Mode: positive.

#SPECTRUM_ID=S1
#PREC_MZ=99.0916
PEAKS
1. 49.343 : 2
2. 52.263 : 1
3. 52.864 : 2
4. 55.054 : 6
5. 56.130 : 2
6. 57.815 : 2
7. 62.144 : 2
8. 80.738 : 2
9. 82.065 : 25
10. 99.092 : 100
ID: Ion formula C5H11N2+; adduct and structure open. Estimated probability 1.00. Elutes at 154 s. Collision energy 50.
Peak assignments: m/z 99.092 C5H11N2+ precursor; m/z 82.065 C5H8N+ (NH3 lost); m/z 55.054 C4H7+ (CH4N2 lost)
Possible structures for C5H10N2 [M+H]+ (probability): 5-aminopentanenitrile, N#CCCCCN 0.44; other 0.56

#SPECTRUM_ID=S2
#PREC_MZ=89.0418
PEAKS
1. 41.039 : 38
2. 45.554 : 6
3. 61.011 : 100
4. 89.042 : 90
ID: Likely formula C4H8S ([M+H]+, ion C4H9S+). Estimated probability 0.79. Elutes at 154 s. Collision energy 50.
Peak assignments: m/z 89.042 C4H9S+ precursor; m/z 61.011 C2H5S+ (C2H4 lost); m/z 41.039 C3H5+ (CH4S lost)
Possible structures for C4H8S [M+H]+ (probability): Tetrahydrothiophene, C1CCSC1 0.15; 1-ethylidenethiirane, CC=S1CC1 0.08; other 0.77

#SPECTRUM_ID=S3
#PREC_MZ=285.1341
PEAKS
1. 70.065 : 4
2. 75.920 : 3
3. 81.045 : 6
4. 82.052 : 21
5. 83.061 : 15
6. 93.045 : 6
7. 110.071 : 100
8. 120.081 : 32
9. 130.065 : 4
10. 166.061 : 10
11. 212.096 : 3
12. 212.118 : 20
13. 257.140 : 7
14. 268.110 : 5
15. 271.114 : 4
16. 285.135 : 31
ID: [M+H]+ of C15H16N4O2; probably CYCLO(-HIS-PHE), O=C1NC(Cc2cnc[nH]2)C(=O)NC1Cc1ccccc1 or a near isomer. Likely class: Carboxylic acids and derivatives. Estimated probability 0.71. Elutes at 155 s. Collision energy 50.
Peak assignments: m/z 285.135 C15H17N4O2+ precursor; m/z 257.140 C14H17N4O+ (CO lost); m/z 212.118 C13H14N3+ (C2H3NO2 lost); m/z 166.061 C7H8N3O2+; m/z 120.081 C8H10N+; m/z 110.071 C5H8N3+; m/z 93.045 C5H5N2+; m/z 83.061 C4H7N2+; m/z 81.045 C4H5N2+
Possible structures (probability): CYCLO(-HIS-PHE), O=C1NC(Cc2cnc[nH]2)C(=O)NC1Cc1ccccc1 as [M+H]+ 0.71; Phe-his, NC(Cc1ccccc1)C(=O)NC(Cc1cnc[nH]1)C(=O)O as [M+H-H2O]+ 0.09; other 0.20

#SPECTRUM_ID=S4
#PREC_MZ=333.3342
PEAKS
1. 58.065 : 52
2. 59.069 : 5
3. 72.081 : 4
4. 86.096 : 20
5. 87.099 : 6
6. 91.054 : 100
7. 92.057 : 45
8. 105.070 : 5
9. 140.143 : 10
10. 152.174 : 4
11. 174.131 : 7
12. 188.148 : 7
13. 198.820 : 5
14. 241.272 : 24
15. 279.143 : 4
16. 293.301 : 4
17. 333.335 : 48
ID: [M]+ of C23H42N; probably Benzyl-dimethyl-tetradecylammonium, CCCCCCCCCCCCCC[N+](C)(C)Cc1ccccc1 or a near isomer. Likely class: Benzene and substituted derivatives. The selected precursor is its M+1 isotope peak. Estimated probability 0.90. The spectrum may be mixed. Elutes at 155 s. Collision energy 50.

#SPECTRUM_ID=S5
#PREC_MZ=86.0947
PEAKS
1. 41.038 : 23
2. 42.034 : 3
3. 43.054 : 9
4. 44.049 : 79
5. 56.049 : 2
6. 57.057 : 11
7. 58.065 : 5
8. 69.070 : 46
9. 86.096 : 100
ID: Likely formula C5H11N ([M+H]+, ion C5H12N+). Estimated probability 0.83. Elutes at 156 s. Collision energy 50.
Peak assignments: m/z 86.096 C5H12N+ precursor; m/z 69.070 C5H9+ (NH3 lost); m/z 58.065 C3H8N+ (C2H4 lost); m/z 44.049 C2H6N+ (C3H6 lost); m/z 43.054 C3H7+ (C2H5N lost); m/z 41.038 C3H5+ (C2H7N lost)
Possible structures for C5H11N [M+H]+ (probability): Piperidine, C1CCNCC1 0.11; other 0.89

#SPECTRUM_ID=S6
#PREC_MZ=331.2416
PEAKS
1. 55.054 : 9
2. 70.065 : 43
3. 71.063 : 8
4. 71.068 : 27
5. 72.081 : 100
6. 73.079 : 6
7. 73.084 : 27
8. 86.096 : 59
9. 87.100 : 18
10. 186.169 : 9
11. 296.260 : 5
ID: Low-mass fragments fit 86.096 C5H12N+, 72.081 C4H10N+, 70.065 C4H8N+, 55.054 C4H7+. Formula: undetermined. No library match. Elutes at 156 s. Collision energy 50.

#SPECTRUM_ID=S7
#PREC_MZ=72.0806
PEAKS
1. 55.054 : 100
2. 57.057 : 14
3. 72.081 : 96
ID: Ion formula C4H10N+; adduct and structure open. Possibly formed in the source. Estimated probability 1.00. Elutes at 157 s. Collision energy 50.
Peak assignments: m/z 72.081 C4H10N+ precursor; m/z 55.054 C4H7+ (NH3 lost)

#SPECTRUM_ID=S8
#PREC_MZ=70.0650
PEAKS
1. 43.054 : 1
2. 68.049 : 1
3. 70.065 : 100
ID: Ion formula C4H8N+; adduct and structure open. Estimated probability 0.99. Elutes at 157 s. Collision energy 50.
Peak assignments: m/z 70.065 C4H8N+ precursor; m/z 43.054 C3H7+ (HCN lost)

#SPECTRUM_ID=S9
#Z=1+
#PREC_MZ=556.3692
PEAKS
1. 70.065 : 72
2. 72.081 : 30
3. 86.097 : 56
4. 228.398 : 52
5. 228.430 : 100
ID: Ion formula probably C27H50N5O7+. Estimated probability 0.57. Elutes at 157 s. Collision energy 50.
Peak assignments: m/z 86.097 C5H12N+; m/z 72.081 C4H10N+; m/z 70.065 C4H8N+

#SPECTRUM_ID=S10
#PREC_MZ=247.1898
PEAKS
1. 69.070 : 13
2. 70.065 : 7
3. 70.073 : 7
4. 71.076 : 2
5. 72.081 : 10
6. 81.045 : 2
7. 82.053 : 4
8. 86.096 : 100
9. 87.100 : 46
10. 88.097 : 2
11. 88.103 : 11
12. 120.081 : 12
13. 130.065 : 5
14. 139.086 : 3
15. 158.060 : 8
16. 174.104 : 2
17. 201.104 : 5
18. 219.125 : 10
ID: Low-mass fragments fit 120.081 C8H10N+, 86.096 C5H12N+, 72.081 C4H10N+, 70.065 C4H8N+, 69.070 C5H9+. Formula: undetermined. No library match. The spectrum may be mixed. Elutes at 157 s. Collision energy 50.

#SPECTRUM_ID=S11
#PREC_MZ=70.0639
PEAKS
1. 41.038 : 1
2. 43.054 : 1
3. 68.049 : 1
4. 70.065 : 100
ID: Ion formula probably C4H8N+. Estimated probability 0.88. Elutes at 158 s. Collision energy 50.
Peak assignments: m/z 70.065 C4H8N+ precursor; m/z 43.054 C3H7+ (HCN lost); m/z 41.038 C3H5+ (CH3N lost)

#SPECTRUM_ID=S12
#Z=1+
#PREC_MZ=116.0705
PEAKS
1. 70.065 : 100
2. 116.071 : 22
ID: C5H9NO2, seen as [M+H]+; assigned to Proline, O=C(O)C1CCCN1. Likely class: Carboxylic acids and derivatives. A better scan would help confirm this. Estimated probability 0.90. Elutes at 159 s. Collision energy 50.
Peak assignments: m/z 116.071 C5H10NO2+ precursor; m/z 70.065 C4H8N+ pyrrolinium (proline/pyrrolidine immonium)
Possible structures for C5H9NO2 [M+H]+ (probability): Proline, O=C(O)C1CCCN1 0.90; other 0.10

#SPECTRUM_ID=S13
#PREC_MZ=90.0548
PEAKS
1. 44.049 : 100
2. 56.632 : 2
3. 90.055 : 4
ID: Likely formula C3H7NO2 ([M+H]+, ion C3H8NO2+). A better scan would help confirm this. Estimated probability 0.78. Elutes at 159 s. Collision energy 50.
Peak assignments: m/z 90.055 C3H8NO2+ precursor; m/z 44.049 C2H6N+ (CH2O2 lost)
Possible structures for C3H7NO2 [M+H]+ (probability): Alanine, CC(N)C(=O)O 0.28; other 0.72

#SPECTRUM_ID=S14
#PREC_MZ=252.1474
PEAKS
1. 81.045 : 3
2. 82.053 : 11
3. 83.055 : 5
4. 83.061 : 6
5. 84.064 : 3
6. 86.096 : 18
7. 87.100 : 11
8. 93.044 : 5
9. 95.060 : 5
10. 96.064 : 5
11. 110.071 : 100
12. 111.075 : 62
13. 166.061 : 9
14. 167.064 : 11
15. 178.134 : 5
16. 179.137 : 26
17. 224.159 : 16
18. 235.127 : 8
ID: Low-mass fragments fit 110.071 C5H8N3+, 95.060 C5H7N2+, 86.096 C5H12N+. Formula: undetermined. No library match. The spectrum may be mixed. Elutes at 161 s. Collision energy 50.

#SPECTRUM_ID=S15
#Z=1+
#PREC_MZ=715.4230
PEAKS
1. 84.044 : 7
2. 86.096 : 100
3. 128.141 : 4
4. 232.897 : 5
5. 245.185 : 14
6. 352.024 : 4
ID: Low-mass fragments fit 86.096 C5H12N+, 84.044 C4H6NO+. Formula: undetermined. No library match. Elutes at 161 s. Collision energy 50.

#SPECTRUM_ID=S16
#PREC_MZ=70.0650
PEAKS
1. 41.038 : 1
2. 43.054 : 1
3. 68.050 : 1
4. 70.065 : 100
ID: Ion formula C4H8N+; adduct and structure open. Estimated probability 0.99. Elutes at 161 s. Collision energy 50.
Peak assignments: m/z 70.065 C4H8N+ precursor; m/z 43.054 C3H7+ (HCN lost); m/z 41.038 C3H5+ (CH3N lost)

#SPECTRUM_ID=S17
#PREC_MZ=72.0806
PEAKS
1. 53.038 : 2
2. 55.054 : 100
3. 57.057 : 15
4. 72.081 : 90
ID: Ion formula C4H10N+; adduct and structure open. Possibly formed in the source. Estimated probability 1.00. Elutes at 161 s. Collision energy 50.
Peak assignments: m/z 72.081 C4H10N+ precursor; m/z 55.054 C4H7+ (NH3 lost)

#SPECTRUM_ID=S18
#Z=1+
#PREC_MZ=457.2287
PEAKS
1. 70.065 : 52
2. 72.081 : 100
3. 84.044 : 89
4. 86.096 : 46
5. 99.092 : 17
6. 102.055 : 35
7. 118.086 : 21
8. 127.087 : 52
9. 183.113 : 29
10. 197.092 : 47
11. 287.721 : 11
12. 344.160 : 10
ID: Formula candidates: C20H33N4O8+, score 0.74. If right, neutral C20H32N4O8, [M+H]+. Under C20H33N4O8+: fragments: 344.160 C18H22N3O4+, 197.092 C9H13N2O3+, 183.113 C9H15N2O2+, 127.087 C6H11N2O+, 118.086 C5H12NO2+, 102.055 C4H8NO2+, 99.092 C5H11N2+, 86.096 C5H12N+, 84.044 C4H6NO+, 72.081 C4H10N+, 70.065 C4H8N+. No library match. Elutes at 162 s. Collision energy 50.

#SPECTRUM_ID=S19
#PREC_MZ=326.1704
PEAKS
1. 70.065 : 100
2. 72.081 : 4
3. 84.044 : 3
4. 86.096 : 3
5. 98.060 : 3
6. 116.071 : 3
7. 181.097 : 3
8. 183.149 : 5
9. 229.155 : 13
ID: Likely formula C15H23N3O5 ([M+H]+, ion C15H24N3O5+). Estimated probability 0.77. The spectrum may be mixed. Elutes at 162 s. Collision energy 50.
Peak assignments: m/z 229.155 C11H21N2O3+ (C4H3NO2 lost); m/z 183.149 C10H19N2O+; m/z 72.081 C4H10N+; m/z 70.065 C4H8N+
Possible structures for C15H23N3O5 [M+H]+ (probability): CC(C)C(NC(=O)C1CCCN1C(=O)C1CCC(=O)N1)C(=O)O (in silico) 0.10; other 0.90

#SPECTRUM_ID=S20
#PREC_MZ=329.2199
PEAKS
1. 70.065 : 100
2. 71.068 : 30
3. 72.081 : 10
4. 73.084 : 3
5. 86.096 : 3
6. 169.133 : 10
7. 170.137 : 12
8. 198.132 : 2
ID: Low-mass fragments fit 169.133 C9H17N2O+, 72.081 C4H10N+, 70.065 C4H8N+. Formula: undetermined. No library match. The spectrum may be mixed. Elutes at 162 s. Collision energy 50.

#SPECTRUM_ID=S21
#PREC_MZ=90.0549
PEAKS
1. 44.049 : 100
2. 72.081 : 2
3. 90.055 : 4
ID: [M+H]+ of C3H7NO2; best candidate, uncertain: Alanine, CC(N)C(=O)O. Likely class: Carboxylic acids and derivatives. Estimated probability 0.51. Elutes at 164 s. Collision energy 50.
Peak assignments: m/z 90.055 C3H8NO2+ precursor; m/z 44.049 C2H6N+ (CH2O2 lost)
Possible structures for C3H7NO2 [M+H]+ (probability): Alanine, CC(N)C(=O)O 0.51; Sarcosine, CNCC(=O)O 0.13; other 0.36

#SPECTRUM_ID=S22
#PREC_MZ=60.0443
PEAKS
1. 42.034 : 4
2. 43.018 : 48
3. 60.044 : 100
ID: Ion formula C2H6NO+; adduct and structure open. Estimated probability 0.99. Elutes at 165 s. Collision energy 50.
Peak assignments: m/z 60.044 C2H6NO+ precursor; m/z 43.018 C2H3O+ (NH3 lost); m/z 42.034 C2H4N+ (H2O lost)
Possible structures for C2H5NO [M+H]+ (probability): N-Methylformamide, CNC=O 0.04; Acetamide, CC(N)=O 0.03; Aminoacetaldehyde, NCC=O 0.03; other 0.90

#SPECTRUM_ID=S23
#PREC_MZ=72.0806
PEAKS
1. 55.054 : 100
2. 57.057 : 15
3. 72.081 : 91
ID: Ion formula C4H10N+; adduct and structure open. Possibly formed in the source. Estimated probability 1.00. Elutes at 166 s. Collision energy 50.
Peak assignments: m/z 72.081 C4H10N+ precursor; m/z 55.054 C4H7+ (NH3 lost)

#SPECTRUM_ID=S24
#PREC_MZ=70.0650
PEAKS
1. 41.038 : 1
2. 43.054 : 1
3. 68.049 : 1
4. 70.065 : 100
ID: Ion formula C4H8N+; adduct and structure open. Possibly formed in the source. Estimated probability 0.99. Elutes at 166 s. Collision energy 50.
Peak assignments: m/z 70.065 C4H8N+ precursor; m/z 43.054 C3H7+ (HCN lost); m/z 41.038 C3H5+ (CH3N lost)

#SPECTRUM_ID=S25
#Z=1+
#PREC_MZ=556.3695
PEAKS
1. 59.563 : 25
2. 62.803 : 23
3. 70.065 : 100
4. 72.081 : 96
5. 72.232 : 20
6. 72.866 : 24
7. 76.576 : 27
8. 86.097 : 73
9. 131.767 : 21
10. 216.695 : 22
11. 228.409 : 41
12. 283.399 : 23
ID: Ion formula probably C27H50N5O7+. Estimated probability 0.57. Elutes at 167 s. Collision energy 50.
Peak assignments: m/z 86.097 C5H12N+; m/z 72.081 C4H10N+; m/z 70.065 C4H8N+

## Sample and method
Species: Escherichia coli
MS platform: Thermo Orbitrap Exploris 240
Sample metadata: material: culture supernatant; time: 4 h; treatment: untreated growth control; strain: clinical isolate
Study: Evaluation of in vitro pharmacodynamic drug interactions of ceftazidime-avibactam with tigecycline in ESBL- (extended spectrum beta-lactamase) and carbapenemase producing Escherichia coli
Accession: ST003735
